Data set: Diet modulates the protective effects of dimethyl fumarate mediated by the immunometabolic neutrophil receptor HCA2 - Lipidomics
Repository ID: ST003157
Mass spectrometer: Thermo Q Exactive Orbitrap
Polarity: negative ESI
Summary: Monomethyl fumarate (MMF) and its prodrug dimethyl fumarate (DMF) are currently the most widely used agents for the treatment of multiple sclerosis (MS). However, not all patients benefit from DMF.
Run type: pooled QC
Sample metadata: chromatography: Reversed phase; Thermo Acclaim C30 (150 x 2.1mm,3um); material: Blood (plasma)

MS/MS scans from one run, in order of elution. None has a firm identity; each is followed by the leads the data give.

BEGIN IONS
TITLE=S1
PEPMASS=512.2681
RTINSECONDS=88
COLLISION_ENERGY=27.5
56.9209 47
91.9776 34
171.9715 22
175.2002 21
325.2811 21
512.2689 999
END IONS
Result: Best ion formula, uncertain: C26H42NO7S-.

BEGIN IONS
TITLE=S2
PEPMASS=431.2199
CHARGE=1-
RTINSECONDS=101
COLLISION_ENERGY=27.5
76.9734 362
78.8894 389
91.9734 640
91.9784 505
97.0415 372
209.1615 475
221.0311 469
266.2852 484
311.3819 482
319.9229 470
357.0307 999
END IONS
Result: The ion is C22H36ClO6-. Another ion of the same compound would help confirm this. Much of the strong signal is not assigned to this ion.

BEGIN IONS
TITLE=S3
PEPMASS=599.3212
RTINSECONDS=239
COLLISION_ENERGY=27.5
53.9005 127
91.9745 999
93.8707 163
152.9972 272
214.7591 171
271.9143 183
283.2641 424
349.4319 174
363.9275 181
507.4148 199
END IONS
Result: A weak lead: LPI 18:0, C27H53O12P, [M-H]-. (p = 0.51).
Annotated peaks: 283.2641: C18H35O2-; 152.9972: C3H6O5P-

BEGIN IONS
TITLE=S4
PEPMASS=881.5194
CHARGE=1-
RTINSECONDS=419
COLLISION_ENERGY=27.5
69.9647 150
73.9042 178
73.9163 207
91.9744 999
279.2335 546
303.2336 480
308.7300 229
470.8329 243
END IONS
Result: Likely formula C47H79O13P ([M-H]-, ion C47H78O13P-). Likely class: Glycerophospholipids. (p = 0.72).
Annotated peaks: 303.2336: C20H31O2-; 279.2335: C18H31O2-

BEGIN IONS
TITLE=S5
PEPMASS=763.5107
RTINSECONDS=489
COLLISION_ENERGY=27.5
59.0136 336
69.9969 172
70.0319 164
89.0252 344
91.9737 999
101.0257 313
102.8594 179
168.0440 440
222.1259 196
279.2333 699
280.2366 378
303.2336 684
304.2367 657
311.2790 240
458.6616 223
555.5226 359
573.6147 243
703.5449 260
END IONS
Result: The ion is C43H73NO8P-. The selected precursor is its M+1 isotope peak. The spectrum may be mixed.

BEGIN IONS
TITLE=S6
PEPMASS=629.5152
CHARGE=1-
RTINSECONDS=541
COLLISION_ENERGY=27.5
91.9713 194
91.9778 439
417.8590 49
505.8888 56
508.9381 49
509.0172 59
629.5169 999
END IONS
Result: Likely inorganic or metal-containing ion. (p = 0.65)

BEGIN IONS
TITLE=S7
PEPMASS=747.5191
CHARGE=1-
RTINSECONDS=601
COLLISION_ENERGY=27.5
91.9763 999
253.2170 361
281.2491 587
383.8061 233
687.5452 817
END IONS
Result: Best ion formula, uncertain: C40H76O10P-.
Annotated peaks: 281.2491: C18H33O2-; 253.2170: C16H29O2-

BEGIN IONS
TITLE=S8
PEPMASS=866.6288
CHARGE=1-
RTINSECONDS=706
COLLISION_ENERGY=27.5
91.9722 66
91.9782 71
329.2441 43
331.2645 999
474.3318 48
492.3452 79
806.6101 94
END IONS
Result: A weak lead: PC O-40:5, C48H88NO7P, [M+HCOO]-. This spectrum alone may not be enough to confirm it. (p = 0.51).
Annotated peaks: 806.6101: C47H85NO7P-; 492.3452: C25H51NO6P-; 331.2645: C22H35O2-

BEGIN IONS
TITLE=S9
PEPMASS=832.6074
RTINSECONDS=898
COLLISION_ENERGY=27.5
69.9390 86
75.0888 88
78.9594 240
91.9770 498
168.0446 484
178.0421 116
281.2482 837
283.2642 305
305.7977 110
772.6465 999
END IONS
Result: Best ion formula, uncertain: C45H87NO10P-. (p = 0.66).
Annotated peaks: 283.2642: C18H35O2-; 281.2482: C18H33O2-; 168.0446: C4H11NO4P-; 78.9594: O3P-

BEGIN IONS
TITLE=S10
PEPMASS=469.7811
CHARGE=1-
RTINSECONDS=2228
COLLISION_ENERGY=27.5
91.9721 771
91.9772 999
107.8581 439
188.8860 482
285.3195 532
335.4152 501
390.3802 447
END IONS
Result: Likely inorganic or metal-containing ion. (p = 0.65)
